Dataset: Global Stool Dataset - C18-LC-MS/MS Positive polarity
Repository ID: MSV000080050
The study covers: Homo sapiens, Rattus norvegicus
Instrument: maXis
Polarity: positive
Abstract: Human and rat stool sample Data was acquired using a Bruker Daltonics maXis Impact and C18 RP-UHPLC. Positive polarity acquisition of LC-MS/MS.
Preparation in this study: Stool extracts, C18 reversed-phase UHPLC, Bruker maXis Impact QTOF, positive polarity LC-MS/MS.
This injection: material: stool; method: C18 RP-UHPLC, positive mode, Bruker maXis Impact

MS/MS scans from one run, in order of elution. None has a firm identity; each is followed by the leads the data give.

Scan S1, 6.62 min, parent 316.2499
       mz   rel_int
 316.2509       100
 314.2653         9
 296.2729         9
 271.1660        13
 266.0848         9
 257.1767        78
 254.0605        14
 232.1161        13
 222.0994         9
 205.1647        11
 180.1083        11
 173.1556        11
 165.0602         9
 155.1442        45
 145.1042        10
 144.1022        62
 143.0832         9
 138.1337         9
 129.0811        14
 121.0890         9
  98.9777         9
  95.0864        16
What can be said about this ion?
Neutral losses: C3H9N to 257.1767. By mass alone: 144.1022 C7H14NO2+, 95.0864 C7H11+.

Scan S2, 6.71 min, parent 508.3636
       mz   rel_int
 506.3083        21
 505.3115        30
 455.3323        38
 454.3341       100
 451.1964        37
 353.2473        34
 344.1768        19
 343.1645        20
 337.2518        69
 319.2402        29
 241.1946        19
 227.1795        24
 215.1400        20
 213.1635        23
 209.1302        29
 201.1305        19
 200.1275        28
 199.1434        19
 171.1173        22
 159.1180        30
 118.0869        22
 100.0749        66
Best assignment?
The ion is C29H50NO6+. Some main peaks are unassigned, so the spectrum may be mixed.

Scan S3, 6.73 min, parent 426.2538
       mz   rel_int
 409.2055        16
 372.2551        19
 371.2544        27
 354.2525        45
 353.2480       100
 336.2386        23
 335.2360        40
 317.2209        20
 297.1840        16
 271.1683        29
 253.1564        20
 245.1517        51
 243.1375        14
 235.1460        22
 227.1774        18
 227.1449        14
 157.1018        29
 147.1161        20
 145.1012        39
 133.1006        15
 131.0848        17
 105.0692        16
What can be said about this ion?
By mass alone: 157.1018 C12H13+, 147.1161 C11H15+, 145.1012 C11H13+, 133.1006 C10H13+, 131.0848 C10H11+, 105.0692 C8H9+.

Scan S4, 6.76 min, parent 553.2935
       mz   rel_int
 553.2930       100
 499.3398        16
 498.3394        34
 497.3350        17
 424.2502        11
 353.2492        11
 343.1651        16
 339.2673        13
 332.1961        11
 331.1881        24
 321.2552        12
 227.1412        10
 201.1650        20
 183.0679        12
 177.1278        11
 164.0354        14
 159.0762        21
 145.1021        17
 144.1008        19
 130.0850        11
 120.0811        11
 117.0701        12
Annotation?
Neutral losses: C5H7NO3 to 424.2502. By mass alone: 120.0811 C8H10N+, 117.0701 C9H9+. Commonly read as 120.0811 (phenylalanine immonium), though other structures fit.

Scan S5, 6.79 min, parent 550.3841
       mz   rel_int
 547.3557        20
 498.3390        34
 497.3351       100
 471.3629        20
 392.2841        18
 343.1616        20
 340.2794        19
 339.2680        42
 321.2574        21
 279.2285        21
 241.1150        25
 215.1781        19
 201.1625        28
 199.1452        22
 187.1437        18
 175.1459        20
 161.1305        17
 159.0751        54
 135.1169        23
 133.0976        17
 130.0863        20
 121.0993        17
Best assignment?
Likely Citrulline-UDCA, CC(CCC(=O)NC(CCCNC(N)=O)C(=O)O)C1CCC2C3C(O)CC4CC(O)CCC4(C)C3CCC12C or a close isomer (C30H51N3O6, [M+H]+).
Assigned peaks: 497.3351 C30H45N2O4+ (loss of 2 H2O + NH3); 339.2680 C24H35O+; 279.2285 C13H31N2O4+; 215.1781 C16H23+; 201.1625 C15H21+; 187.1437 C9H19N2O2+; 159.0751 C6H11N2O3+; 135.1169 C10H15+; 133.0976 C5H13N2O2+; 130.0863 C6H12NO2+
Possible structures for C30H51N3O6 [M+H]+ (probability): Citrulline-UDCA, CC(CCC(=O)NC(CCCNC(N)=O)C(=O)O)C1CCC2C3C(O)CC4CC(O)CCC4(C)C3CCC12C 0.26; Citrulline-DCA, CC(CCC(=O)NC(CCCNC(N)=O)C(=O)O)C1CCC2C3CCC4CC(O)CCC4(C)C3CC(O)C12C 0.04; none of these 0.70

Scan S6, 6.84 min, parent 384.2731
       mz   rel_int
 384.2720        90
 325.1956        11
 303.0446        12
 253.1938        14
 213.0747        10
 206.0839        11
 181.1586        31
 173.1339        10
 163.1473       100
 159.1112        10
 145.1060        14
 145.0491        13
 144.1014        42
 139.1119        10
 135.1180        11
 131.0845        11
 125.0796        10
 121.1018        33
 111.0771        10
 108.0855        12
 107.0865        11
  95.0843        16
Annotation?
Tentative composition C21H38NO5+.
Assigned peaks: 384.2720 C21H38NO5+ precursor; 253.1938 C19H25+; 213.0747 C10H13O5+; 181.1586 C12H21O+; 163.1473 C12H19+; 145.0491 C6H9O4+; 144.1014 C7H14NO2+; 139.1119 C9H15O+; 131.0845 C10H11+; 121.1018 C9H13+; 95.0843 C7H11+

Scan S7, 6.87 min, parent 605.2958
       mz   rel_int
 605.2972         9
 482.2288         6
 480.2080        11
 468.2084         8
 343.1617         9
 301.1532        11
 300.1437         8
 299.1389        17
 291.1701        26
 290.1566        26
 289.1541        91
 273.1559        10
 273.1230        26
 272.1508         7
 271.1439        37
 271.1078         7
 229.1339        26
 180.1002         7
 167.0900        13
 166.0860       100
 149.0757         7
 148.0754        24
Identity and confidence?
Ion C33H41N4O7+, likely [M+H]+ of C33H40N4O7; structure open.
Assigned peaks: 605.2972 C33H41N4O7+ precursor; 468.2084 C25H30N3O6+; 301.1532 C17H21N2O3+; 299.1389 C17H19N2O3+; 291.1701 C16H23N2O3+; 289.1541 C16H21N2O3+; 273.1559 C11H21N4O4+; 273.1230 C15H17N2O3+; 271.1439 C16H19N2O2+; 271.1078 C15H15N2O3+; 229.1339 C14H17N2O+; 166.0860 C9H12NO2+; 148.0754 C9H10NO+

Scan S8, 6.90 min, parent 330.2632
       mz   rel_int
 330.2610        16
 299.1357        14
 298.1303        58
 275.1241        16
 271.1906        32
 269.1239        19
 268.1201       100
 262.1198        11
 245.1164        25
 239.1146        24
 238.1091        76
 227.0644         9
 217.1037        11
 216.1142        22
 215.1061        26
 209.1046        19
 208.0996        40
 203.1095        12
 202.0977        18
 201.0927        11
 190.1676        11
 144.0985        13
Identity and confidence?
Tentative composition C18H36NO4+. Some main peaks are unassigned, so the spectrum may be mixed.

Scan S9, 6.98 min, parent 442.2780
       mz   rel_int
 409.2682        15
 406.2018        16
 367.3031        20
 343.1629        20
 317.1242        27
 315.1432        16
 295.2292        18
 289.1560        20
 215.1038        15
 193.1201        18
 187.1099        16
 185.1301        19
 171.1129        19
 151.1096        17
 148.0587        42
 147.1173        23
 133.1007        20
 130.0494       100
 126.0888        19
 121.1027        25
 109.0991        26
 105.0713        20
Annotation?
Tentative composition C23H40NO7+. This scan alone may not settle the call. Some main peaks are unassigned, so the spectrum may be mixed.

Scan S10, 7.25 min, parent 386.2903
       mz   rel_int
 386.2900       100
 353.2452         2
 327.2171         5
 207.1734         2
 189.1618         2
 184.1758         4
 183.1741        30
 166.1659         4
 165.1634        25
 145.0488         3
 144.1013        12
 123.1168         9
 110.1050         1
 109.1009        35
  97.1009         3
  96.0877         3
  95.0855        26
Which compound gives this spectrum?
Ion C21H40NO5+, likely [M+H]+ of C21H39NO5; structure open.
Assigned peaks: 386.2900 C21H40NO5+ precursor; 327.2171 C18H31O5+ (loss of C3H9N); 207.1734 C14H23O+; 183.1741 C12H23O+; 165.1634 C12H21+; 145.0488 C6H9O4+; 144.1013 C7H14NO2+; 123.1168 C9H15+; 109.1009 C8H13+; 97.1009 C7H13+; 95.0855 C7H11+

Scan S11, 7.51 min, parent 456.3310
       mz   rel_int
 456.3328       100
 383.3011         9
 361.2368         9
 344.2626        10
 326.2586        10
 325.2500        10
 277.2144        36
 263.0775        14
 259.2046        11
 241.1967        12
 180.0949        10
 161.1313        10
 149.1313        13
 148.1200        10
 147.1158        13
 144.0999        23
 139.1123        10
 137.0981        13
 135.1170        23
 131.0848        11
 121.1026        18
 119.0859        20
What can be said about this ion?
Tentatively the lipid CAR 18:2;O2 (C25H45NO6, [M+H]+). This scan alone may not settle the call.
Assigned peaks: 456.3328 C25H46NO6+ precursor; 361.2368 C22H33O4+ (loss of C3H13NO2); 326.2586 C23H34O+•; 325.2500 C23H33O+; 277.2144 C18H29O2+; 161.1313 C12H17+; 149.1313 C11H17+; 147.1158 C11H15+; 139.1123 C9H15O+; 135.1170 C10H15+; 131.0848 C10H11+; 119.0859 C9H11+

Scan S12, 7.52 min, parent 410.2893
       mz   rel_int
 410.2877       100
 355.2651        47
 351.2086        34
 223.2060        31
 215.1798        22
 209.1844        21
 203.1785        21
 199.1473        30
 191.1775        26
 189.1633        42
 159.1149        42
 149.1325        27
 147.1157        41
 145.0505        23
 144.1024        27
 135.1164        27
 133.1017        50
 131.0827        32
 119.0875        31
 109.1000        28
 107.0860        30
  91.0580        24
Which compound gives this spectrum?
Tentative composition C23H40NO5+.
Assigned peaks: 410.2877 C23H40NO5+ precursor; 223.2060 C15H27O+; 215.1798 C16H23+; 203.1785 C15H23+; 199.1473 C15H19+; 191.1775 C14H23+; 189.1633 C14H21+; 149.1325 C11H17+; 147.1157 C11H15+; 144.1024 C7H14NO2+; 135.1164 C10H15+; 133.1017 C10H13+; 109.1000 C8H13+; 107.0860 C8H11+

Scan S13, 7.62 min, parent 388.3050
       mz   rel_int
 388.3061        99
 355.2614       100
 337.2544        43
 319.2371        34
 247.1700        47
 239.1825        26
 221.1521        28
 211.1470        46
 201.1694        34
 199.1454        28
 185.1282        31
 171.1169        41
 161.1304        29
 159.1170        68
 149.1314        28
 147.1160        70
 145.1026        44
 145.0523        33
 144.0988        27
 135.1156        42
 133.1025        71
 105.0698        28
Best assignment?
By mass alone: 171.1169 C13H15+, 159.1170 C12H15+, 147.1160 C11H15+, 105.0698 C8H9+.

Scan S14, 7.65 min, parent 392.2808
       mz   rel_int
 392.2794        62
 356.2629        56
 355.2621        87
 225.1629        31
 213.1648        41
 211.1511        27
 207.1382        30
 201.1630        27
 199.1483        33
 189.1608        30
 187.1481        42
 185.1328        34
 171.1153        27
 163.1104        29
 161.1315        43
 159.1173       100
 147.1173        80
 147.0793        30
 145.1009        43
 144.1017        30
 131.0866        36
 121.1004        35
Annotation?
Tentative composition C23H38NO4+. Likely class: Steroids and steroid derivatives.
Assigned peaks: 392.2794 C23H38NO4+ precursor; 207.1382 C13H19O2+; 201.1630 C15H21+; 199.1483 C15H19+; 187.1481 C14H19+; 185.1328 C14H17+; 171.1153 C13H15+; 163.1104 C11H15O+; 161.1315 C12H17+; 159.1173 C12H15+; 147.1173 C11H15+; 147.0793 C10H11O+; 145.1009 C11H13+; 144.1017 C7H14NO2+; 121.1004 C9H13+

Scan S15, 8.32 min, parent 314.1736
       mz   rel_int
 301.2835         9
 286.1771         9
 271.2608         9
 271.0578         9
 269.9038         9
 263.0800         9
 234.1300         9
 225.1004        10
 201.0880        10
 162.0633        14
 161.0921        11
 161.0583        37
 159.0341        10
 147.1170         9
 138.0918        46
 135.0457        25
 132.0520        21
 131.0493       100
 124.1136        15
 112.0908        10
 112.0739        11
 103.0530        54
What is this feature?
Tentative composition C19H24NO3+.
Assigned peaks: 161.0583 C10H9O2+; 147.1170 C11H15+; 138.0918 C8H12NO+; 131.0493 C9H7O+; 103.0530 C8H7+
